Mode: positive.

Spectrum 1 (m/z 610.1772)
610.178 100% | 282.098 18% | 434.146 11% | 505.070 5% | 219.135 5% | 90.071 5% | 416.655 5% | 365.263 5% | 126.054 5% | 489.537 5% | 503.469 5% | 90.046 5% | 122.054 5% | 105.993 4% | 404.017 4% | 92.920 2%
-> Tentative composition C27H32NO15+. This scan alone may not settle the call. Collision energy 10.

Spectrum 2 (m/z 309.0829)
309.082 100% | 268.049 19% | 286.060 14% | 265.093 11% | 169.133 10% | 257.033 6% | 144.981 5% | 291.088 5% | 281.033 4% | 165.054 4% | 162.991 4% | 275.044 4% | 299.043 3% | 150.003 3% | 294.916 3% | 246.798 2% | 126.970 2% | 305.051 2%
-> Neutral losses: CO2 to 265.093. Fragments with one fitting formula: 169.133 C9H17N2O+. No confident formula. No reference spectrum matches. Collision energy 15.

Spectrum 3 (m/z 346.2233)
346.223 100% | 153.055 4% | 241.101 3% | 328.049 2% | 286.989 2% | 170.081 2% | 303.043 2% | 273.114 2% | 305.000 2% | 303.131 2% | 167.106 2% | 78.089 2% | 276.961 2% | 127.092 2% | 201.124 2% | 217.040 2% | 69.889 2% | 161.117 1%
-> Ion formula C17H32NO6+; adduct and structure open. This scan alone may not settle the call. Collision energy 15.

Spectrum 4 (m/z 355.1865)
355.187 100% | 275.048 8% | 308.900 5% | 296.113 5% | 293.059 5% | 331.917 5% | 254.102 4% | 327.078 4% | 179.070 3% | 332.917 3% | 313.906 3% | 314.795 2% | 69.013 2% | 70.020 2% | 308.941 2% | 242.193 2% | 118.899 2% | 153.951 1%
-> Neutral losses: C3H9N to 296.113. No confident formula. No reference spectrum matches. Collision energy 15.

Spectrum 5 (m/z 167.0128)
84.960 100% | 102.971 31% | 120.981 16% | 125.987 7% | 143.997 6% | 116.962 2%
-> Likely inorganic or metal-containing ion. Confidence 0.80. Collision energy 20.

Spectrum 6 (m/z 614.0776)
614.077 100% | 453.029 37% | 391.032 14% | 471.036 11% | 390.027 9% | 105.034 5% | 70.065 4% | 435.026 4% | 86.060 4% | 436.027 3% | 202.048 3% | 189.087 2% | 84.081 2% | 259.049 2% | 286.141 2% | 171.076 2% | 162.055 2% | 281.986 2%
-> Fragments with one fitting formula: 86.060 C4H8NO+, 84.081 C5H10N+, 70.065 C4H8N+. No confident formula. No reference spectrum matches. Collision energy 25.

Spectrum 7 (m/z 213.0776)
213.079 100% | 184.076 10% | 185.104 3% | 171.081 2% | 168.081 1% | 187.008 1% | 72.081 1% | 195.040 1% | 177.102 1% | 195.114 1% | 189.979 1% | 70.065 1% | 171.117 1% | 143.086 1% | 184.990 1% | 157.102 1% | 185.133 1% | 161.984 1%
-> Fragments with one fitting formula: 143.086 C11H11+, 72.081 C4H10N+, 70.065 C4H8N+. No confident formula. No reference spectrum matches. Collision energy 20.

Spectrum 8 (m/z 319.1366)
261.131 100% <C10H22NaO6+> | 56.965 17% | 91.054 14% <C7H7+> | 105.070 12% <C8H9+> | 199.028 8% | 103.024 8% | 84.960 7% | 95.085 7% <C7H11+> | 79.054 6% <C6H7+> | 67.054 6% <C5H7+> | 194.001 5% | 81.070 5% <C6H9+> | 70.065 5% | 190.934 4% | 98.975 4% | 143.085 4% <C11H11+> | 109.065 4% <C7H9O+> | 106.073 4%
-> Ion formula C12H24NaO8+; adduct and structure open. This scan alone may not settle the call. Confidence 0.93. Collision energy 60.

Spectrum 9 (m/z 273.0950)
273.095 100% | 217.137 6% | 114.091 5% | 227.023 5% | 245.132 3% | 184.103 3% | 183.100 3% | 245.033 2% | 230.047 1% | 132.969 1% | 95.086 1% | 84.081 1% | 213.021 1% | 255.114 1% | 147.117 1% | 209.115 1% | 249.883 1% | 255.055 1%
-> Fragments with one fitting formula: 147.117 C11H15+, 114.091 C6H12NO+, 95.086 C7H11+, 84.081 C5H10N+. No confident formula. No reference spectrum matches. Collision energy 20.

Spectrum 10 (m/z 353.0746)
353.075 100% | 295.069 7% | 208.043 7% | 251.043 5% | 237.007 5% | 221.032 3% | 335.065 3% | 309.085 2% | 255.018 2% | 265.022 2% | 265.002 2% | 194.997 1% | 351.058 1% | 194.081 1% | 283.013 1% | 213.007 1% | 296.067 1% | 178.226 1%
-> Neutral losses: H2O to 335.065, CO2 to 309.085, C5H8O4 to 221.032. Ranked ion formulas (unconfirmed): C16H12F3N2O4+ (62% of fragment height). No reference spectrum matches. Collision energy 20.

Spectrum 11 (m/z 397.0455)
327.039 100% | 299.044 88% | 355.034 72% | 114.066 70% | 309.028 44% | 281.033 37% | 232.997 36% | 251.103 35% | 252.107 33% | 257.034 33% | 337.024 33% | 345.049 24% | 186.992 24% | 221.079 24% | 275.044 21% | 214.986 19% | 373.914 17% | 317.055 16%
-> Neutral losses: C2H2O to 355.034, C2H4O2 to 337.024. Fragments with one fitting formula: 114.066 C4H8N3O+. No confident formula. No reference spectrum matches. Collision energy 20.

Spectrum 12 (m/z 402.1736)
402.174 100% <C16H29NNaO9+ precursor> | 226.142 37% <C10H21NNaO3+> | 227.029 12% | 178.227 12% | 196.131 11% <C9H19NNaO2+> | 217.032 5% <C6H10NaO7+> | 147.044 4% <C9H7O2+> | 387.714 3% | 281.134 3% | 162.874 3% | 173.992 2% | 293.896 2%
-> Tentative composition C16H29NNaO9+. This scan alone may not settle the call. Confidence 0.77. Collision energy 20.

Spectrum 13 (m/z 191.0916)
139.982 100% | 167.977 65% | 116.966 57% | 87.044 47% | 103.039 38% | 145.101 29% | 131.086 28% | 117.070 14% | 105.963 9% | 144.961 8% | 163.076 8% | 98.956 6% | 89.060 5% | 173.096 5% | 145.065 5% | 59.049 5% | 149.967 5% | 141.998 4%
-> Tentative composition C8H15O5+. This spectrum alone may not be enough to confirm it. Some main peaks are unassigned, so the spectrum may be mixed. Collision energy 25.

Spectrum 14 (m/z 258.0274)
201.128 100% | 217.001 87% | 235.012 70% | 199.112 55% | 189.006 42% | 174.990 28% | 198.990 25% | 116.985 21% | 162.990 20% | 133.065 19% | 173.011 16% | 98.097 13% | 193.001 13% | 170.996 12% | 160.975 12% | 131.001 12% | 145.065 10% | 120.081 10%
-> No confident formula. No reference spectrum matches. Collision energy 25.

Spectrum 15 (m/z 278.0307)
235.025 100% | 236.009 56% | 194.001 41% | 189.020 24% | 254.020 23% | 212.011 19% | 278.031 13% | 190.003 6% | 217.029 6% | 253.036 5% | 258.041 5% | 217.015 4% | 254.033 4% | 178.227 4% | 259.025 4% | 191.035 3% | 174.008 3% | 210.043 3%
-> Neutral losses: HNCO to 235.025. Ranked ion formulas (unconfirmed): C4H14N3O7P2+ (68% of fragment height). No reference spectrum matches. Collision energy 25.

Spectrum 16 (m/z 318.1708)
318.171 100% <C18H24NO4+ precursor> | 301.168 19% <C18H23NO3+•> | 118.065 11% <C8H8N+> | 234.024 10% | 203.012 5% | 211.004 5% | 105.034 4% <C7H5O+> | 233.030 3% | 245.118 3% <C15H17O3+> | 182.012 3% | 300.160 2% <C18H22NO3+> | 236.024 2% | 164.001 2% | 253.996 2% | 254.034 1% | 227.107 1% <C15H15O2+> | 216.014 1% | 257.989 1%
-> Tentative composition C18H24NO4+. Confidence 0.55. Collision energy 25.

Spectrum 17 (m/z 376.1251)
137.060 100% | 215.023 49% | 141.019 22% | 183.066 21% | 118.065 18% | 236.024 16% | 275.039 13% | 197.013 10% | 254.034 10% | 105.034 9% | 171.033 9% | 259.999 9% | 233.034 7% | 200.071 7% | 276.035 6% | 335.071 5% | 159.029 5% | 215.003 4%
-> Fragments with one fitting formula: 141.019 C6H5O4+, 137.060 C8H9O2+, 118.065 C8H8N+. Ranked ion formulas (unconfirmed): C12H24N3NaO7P+ (72% of fragment height). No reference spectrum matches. Collision energy 25.

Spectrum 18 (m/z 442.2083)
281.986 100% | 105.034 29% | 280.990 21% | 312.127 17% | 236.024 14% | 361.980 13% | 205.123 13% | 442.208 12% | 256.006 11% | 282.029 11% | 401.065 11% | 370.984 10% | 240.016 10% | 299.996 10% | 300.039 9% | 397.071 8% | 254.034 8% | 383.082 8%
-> Tentative composition C21H32NO9+. This scan alone may not settle the call. Some main peaks are unassigned, so the spectrum may be mixed. Collision energy 25.

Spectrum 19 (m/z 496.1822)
320.150 100% <C17H22NO5+> | 496.182 60% <C23H30NO11+ precursor> | 182.118 44% <C10H16NO2+> | 295.024 2%
-> Tentative composition C23H30NO11+. Confidence 0.83. Collision energy 25.

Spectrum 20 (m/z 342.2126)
70.065 100% <C4H8N+> | 103.039 44% <C4H7O3+> | 112.112 39% <C7H14N+> | 96.081 38% <C6H10N+> | 85.029 32% <C4H5O2+> | 62.982 31% | 87.044 29% <C4H7O2+> | 56.965 24% | 89.060 22% <C4H9O2+> | 274.134 21% | 91.054 13% <C7H7+> | 107.008 11% | 120.081 10% <C8H10N+> | 59.049 10% <C3H7O+> | 140.016 10% | 124.076 9% <C7H10NO+> | 86.096 9% <C5H12N+> | 95.049 9% <C6H7O+>
-> Tentative composition C14H32NO8+. This scan alone may not settle the call. Confidence 0.80. Collision energy 60.

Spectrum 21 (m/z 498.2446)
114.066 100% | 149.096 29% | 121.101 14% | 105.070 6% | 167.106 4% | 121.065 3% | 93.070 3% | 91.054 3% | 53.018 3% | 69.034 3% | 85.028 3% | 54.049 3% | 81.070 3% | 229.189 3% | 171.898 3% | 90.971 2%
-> Fragments with one fitting formula: 149.096 C10H13O+, 121.101 C9H13+, 114.066 C4H8N3O+, 105.070 C8H9+. Ranked ion formulas (unconfirmed): C23H35F2N5O3P+ (74% of fragment height); C24H35ClF2N5O2+ (74% of fragment height). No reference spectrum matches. Collision energy 60.

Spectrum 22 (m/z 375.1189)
375.119 100% <C18H19N2O7+ precursor> | 199.087 61% <C12H11N2O+> | 165.055 14% <C9H9O3+> | 332.996 8% | 181.086 3% <C10H13O3+> | 315.039 3% | 347.023 3% | 259.048 3% | 217.038 2% | 295.060 2% | 85.028 2% | 181.122 1% | 296.051 1% | 340.872 1% | 134.887 1%
-> [M+H]+ of C18H18N2O7; a weak lead is Cc1nccc2c1[nH]c1cc(OC3OC(C(=O)O)C(O)C(O)C3O)ccc12 or something close to it. Confidence 0.61. Collision energy 15.
Chance of each structure for C18H18N2O7 [M+H]+: Cc1nccc2c1[nH]c1cc(OC3OC(C(=O)O)C(O)C(O)C3O)ccc12: 42% | something else: 58%

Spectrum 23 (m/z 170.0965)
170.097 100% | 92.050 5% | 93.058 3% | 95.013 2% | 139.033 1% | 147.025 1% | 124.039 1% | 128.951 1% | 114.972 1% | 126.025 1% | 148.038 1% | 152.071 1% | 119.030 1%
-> Ion formula C12H12N+; adduct and structure open. Collision energy 20.

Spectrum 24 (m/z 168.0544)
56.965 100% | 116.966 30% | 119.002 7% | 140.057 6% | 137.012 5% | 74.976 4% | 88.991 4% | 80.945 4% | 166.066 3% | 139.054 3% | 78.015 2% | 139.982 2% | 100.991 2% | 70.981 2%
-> Likely metal adduct ion. Confidence 0.61. Collision energy 60.

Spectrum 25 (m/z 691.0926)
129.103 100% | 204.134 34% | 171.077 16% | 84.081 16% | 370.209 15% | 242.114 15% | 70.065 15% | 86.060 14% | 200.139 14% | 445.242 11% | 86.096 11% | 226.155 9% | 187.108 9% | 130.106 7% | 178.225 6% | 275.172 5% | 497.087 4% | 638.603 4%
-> Fragments with one fitting formula: 171.077 C7H11N2O3+, 129.103 C6H13N2O+, 86.096 C5H12N+, 86.060 C4H8NO+, 84.081 C5H10N+, 70.065 C4H8N+. No confident formula. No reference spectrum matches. Collision energy 30.

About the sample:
Organism listed for the study: Homo sapiens
Dataset: Recurrent unidentified spectra of human urine (consensus spectra)
